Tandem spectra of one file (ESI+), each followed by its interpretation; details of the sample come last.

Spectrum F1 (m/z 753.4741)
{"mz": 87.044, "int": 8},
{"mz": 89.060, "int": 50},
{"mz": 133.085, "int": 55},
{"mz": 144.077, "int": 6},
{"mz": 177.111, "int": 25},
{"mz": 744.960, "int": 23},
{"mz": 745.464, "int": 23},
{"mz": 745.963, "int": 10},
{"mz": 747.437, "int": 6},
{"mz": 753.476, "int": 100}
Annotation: Best ion formula, uncertain: C36H74KO13+. A better scan would help confirm this. Confidence 0.73. It comes off at 3.7 min.
Chance of each structure for C36H74O13 [M+K]+: CCCCCCCCCCCCOCCOCCOCCOCCOCCOCCOCCOCCOCCOCCOCCOCCO, p=0.24 | other, p=0.76

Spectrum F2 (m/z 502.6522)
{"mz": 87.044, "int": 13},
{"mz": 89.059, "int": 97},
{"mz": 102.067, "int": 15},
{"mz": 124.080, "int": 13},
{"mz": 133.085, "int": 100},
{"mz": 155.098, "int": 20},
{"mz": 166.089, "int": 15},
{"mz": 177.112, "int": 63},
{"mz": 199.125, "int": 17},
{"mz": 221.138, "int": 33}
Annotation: Small ions: 89.059 C4H9O2+, 87.044 C4H7O2+. Possible markers: 89.059 (polyethylene glycol unit). It comes off at 3.7 min.

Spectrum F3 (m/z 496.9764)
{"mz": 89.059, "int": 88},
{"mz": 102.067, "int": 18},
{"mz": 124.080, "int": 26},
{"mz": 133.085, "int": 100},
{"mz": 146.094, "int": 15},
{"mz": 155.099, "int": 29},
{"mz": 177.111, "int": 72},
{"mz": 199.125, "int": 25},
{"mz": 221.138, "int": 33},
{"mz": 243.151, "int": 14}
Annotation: Small ions: 89.059 C4H9O2+. Possible markers: 89.059 (polyethylene glycol unit). It comes off at 3.8 min.

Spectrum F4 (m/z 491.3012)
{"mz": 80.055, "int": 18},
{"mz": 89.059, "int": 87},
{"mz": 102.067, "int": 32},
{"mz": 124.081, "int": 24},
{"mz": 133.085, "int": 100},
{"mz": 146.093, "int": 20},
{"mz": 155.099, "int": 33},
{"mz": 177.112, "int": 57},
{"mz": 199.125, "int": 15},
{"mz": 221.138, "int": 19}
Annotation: Best ion formula, uncertain: C28H43O7+. This ion alone may not settle the call. Confidence 0.65. It comes off at 3.8 min.

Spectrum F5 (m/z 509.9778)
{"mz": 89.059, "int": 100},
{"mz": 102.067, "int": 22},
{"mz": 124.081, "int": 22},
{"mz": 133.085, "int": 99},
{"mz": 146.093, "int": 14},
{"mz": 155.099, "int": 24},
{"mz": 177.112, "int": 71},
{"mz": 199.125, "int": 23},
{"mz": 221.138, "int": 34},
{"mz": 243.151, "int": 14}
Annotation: Small ions: 89.059 C4H9O2+. Possible markers: 89.059 (polyethylene glycol unit). It comes off at 3.8 min.

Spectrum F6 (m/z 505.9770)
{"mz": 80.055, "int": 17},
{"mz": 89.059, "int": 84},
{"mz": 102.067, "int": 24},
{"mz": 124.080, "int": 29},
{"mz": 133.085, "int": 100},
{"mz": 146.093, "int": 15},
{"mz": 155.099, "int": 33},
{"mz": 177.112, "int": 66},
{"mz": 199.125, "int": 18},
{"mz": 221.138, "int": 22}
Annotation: Small ions: 89.059 C4H9O2+. Possible markers: 89.059 (polyethylene glycol unit). It comes off at 3.8 min.

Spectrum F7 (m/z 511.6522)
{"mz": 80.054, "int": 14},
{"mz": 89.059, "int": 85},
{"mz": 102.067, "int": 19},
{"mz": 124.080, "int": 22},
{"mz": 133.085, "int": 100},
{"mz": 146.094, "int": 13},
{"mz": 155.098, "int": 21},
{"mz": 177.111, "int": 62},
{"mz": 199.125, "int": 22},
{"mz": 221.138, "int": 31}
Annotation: Small ions: 89.059 C4H9O2+. Possible markers: 89.059 (polyethylene glycol unit). It comes off at 3.8 min.

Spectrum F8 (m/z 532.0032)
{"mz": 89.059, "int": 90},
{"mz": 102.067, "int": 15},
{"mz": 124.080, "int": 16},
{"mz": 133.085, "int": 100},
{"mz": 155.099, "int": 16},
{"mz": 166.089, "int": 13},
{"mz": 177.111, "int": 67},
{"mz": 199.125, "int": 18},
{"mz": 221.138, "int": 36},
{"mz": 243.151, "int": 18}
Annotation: Small ions: 89.059 C4H9O2+. Possible markers: 89.059 (polyethylene glycol unit). It comes off at 3.8 min.

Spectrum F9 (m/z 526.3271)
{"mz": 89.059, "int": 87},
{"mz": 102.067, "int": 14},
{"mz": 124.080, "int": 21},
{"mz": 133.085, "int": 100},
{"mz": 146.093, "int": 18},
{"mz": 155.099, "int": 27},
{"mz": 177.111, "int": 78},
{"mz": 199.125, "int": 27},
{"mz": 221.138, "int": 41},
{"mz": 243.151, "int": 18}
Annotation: Small ions: 89.059 C4H9O2+. Possible markers: 89.059 (polyethylene glycol unit). It comes off at 3.8 min.

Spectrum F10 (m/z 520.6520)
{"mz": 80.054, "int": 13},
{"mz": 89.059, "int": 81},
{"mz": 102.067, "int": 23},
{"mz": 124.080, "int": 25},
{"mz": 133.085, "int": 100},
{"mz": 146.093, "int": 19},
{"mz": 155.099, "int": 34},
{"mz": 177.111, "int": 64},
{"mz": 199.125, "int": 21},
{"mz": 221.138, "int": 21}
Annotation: Small ions: 89.059 C4H9O2+. Possible markers: 89.059 (polyethylene glycol unit). It comes off at 3.8 min.

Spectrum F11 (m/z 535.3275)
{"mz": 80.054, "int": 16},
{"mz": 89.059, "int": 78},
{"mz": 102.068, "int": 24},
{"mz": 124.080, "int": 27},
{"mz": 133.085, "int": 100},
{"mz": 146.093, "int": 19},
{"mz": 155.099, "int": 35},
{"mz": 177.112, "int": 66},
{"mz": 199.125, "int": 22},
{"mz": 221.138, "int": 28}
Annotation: Best ion formula, uncertain: C30H47O8+. A better scan would help confirm this. Confidence 0.74. It comes off at 3.8 min.

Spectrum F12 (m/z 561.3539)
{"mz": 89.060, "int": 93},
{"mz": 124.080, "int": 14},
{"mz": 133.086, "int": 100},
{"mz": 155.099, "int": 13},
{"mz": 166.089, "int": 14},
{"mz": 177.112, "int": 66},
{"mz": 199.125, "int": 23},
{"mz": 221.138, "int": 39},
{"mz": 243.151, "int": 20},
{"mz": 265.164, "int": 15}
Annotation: Small ions: 89.060 C4H9O2+. Possible markers: 89.060 (polyethylene glycol unit). It comes off at 3.8 min.

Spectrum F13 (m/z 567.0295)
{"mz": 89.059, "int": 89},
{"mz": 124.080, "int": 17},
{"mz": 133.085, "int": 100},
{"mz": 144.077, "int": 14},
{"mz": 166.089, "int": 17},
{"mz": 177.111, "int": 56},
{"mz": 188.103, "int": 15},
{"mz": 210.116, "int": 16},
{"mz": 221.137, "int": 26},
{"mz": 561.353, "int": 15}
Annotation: Small ions: 89.059 C4H9O2+. Possible markers: 89.059 (polyethylene glycol unit). It comes off at 3.8 min.

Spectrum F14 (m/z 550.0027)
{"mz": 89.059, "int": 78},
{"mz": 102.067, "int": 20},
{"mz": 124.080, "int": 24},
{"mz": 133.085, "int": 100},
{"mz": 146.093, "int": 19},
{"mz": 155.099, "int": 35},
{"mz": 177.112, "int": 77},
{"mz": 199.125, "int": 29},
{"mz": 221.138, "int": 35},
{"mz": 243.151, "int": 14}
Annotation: Small ions: 89.059 C4H9O2+. Possible markers: 89.059 (polyethylene glycol unit). It comes off at 3.8 min.

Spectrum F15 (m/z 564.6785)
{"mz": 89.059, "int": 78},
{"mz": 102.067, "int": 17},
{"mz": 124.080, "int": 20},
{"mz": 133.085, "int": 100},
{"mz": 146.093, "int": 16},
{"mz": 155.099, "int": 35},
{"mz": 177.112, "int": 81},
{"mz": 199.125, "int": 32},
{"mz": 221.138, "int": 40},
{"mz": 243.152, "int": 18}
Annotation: Small ions: 89.059 C4H9O2+. Possible markers: 89.059 (polyethylene glycol unit). It comes off at 3.9 min.

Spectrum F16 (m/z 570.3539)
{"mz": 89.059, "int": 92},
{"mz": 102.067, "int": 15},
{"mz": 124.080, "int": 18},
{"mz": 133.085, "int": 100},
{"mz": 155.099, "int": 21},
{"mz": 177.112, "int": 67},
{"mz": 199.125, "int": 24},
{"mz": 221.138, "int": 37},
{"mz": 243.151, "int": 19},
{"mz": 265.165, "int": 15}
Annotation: Best ion formula, uncertain: C30H53NO7P+. A better scan would help confirm this. Confidence 0.80. It comes off at 3.9 min.

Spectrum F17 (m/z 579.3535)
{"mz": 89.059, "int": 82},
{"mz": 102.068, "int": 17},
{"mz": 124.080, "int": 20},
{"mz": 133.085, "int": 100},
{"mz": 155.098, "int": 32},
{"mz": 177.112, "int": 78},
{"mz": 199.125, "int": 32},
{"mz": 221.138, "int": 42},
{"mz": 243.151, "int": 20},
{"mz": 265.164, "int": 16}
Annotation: Best ion formula, uncertain: C32H51O9+. A better scan would help confirm this. Confidence 0.87. It comes off at 3.9 min.

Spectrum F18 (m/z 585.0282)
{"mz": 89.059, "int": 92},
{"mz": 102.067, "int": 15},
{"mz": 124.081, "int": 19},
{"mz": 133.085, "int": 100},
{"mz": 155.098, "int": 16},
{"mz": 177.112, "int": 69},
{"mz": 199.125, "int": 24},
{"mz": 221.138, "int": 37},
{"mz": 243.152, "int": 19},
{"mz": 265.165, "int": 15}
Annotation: Small ions: 89.059 C4H9O2+. Possible markers: 89.059 (polyethylene glycol unit). It comes off at 3.9 min.

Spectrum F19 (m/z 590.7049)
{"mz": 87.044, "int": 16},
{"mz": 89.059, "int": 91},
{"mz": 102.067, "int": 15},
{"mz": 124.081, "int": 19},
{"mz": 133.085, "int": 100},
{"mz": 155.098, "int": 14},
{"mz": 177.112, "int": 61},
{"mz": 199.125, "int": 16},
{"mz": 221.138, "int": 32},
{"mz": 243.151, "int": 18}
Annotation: Small ions: 89.059 C4H9O2+, 87.044 C4H7O2+. Possible markers: 89.059 (polyethylene glycol unit). It comes off at 3.9 min.

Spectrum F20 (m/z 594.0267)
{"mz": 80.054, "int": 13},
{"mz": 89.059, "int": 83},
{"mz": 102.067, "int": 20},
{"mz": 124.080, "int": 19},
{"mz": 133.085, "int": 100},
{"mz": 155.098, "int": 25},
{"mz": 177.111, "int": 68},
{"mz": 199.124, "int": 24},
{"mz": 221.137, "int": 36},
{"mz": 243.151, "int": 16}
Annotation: Small ions: 89.059 C4H9O2+. Possible markers: 89.059 (polyethylene glycol unit). It comes off at 3.9 min.

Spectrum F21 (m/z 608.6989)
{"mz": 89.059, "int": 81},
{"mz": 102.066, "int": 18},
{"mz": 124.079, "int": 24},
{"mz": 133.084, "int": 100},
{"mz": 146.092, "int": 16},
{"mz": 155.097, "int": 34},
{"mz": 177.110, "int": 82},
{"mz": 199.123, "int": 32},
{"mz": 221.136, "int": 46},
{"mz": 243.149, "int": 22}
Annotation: Small ions: 89.059 C4H9O2+. Possible markers: 89.059 (polyethylene glycol unit). It comes off at 3.9 min.

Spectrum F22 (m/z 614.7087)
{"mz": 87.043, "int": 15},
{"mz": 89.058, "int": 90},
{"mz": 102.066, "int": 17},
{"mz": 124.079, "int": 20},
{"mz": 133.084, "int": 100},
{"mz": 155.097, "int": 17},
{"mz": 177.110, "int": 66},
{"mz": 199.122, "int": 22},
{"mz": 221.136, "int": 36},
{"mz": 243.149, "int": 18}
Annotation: Small ions: 89.058 C4H9O2+. Possible markers: 89.058 (polyethylene glycol unit). It comes off at 3.9 min.

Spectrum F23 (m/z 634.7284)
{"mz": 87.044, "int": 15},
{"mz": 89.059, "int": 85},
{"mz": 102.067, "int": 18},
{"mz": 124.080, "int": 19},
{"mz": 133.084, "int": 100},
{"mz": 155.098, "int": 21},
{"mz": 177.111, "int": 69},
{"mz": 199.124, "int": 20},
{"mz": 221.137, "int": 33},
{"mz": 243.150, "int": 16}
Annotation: Small ions: 89.059 C4H9O2+, 87.044 C4H7O2+. Possible markers: 89.059 (polyethylene glycol unit). It comes off at 3.9 min.

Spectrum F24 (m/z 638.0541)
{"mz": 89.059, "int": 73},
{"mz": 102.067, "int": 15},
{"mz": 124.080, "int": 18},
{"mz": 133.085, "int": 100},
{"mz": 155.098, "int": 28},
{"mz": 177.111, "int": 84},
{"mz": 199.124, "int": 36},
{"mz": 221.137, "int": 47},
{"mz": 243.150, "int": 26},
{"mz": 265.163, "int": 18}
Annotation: Small ions: 89.059 C4H9O2+. Possible markers: 89.059 (polyethylene glycol unit). It comes off at 4.0 min.

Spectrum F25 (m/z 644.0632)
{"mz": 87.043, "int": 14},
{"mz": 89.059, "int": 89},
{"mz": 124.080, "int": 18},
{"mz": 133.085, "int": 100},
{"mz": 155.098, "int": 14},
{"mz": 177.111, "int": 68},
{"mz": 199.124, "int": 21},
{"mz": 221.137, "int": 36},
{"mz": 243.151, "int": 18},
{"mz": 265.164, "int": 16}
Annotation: Small ions: 89.059 C4H9O2+, 87.043 C4H7O2+. Possible markers: 89.059 (polyethylene glycol unit). It comes off at 4.0 min.

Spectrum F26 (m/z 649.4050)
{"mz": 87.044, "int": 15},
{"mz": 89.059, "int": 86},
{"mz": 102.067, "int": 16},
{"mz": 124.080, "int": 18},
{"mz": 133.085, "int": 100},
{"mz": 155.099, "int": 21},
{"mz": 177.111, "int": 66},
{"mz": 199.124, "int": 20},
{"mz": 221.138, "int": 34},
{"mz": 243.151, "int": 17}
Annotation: Small ions: 89.059 C4H9O2+, 87.044 C4H7O2+. Possible markers: 89.059 (polyethylene glycol unit). It comes off at 4.0 min.

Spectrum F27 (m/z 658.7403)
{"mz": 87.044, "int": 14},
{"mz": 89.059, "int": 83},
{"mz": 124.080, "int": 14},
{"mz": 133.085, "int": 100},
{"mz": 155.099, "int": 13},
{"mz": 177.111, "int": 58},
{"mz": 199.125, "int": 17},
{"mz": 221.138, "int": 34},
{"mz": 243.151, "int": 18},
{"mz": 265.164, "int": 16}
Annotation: Small ions: 89.059 C4H9O2+, 87.044 C4H7O2+. Possible markers: 89.059 (polyethylene glycol unit). It comes off at 4.0 min.

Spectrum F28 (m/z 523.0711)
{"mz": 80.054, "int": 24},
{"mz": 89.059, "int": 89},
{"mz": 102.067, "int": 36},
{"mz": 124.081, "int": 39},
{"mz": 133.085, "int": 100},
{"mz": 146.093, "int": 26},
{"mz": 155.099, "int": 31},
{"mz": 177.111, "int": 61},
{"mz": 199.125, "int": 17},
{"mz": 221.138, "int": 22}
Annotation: Small ions: 89.059 C4H9O2+. Possible markers: 89.059 (polyethylene glycol unit). It comes off at 4.0 min.

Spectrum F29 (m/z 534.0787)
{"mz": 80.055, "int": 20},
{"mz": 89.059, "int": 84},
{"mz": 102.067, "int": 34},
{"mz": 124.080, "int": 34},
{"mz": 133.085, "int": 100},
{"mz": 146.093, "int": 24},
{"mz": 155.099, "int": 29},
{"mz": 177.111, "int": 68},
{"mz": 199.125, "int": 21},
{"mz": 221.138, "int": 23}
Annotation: Small ions: 89.059 C4H9O2+. Possible markers: 89.059 (polyethylene glycol unit). It comes off at 4.0 min.

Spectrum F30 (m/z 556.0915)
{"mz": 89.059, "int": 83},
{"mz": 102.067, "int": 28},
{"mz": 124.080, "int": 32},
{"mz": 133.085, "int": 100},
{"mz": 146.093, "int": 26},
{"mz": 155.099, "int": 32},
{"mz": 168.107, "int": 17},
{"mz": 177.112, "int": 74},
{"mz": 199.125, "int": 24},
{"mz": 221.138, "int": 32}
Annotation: Small ions: 89.059 C4H9O2+. Possible markers: 89.059 (polyethylene glycol unit). It comes off at 4.1 min.

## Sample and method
Source: Homo sapiens
Instrument: maXis impact HD
Study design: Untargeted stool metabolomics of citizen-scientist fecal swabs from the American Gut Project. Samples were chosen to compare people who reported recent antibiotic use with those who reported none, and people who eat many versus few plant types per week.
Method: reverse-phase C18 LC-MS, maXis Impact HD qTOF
Extract: 90% ethanol-water
Material: stool (fecal swab)
Dataset: American Gut Phase 1 - Metabolomics
Repository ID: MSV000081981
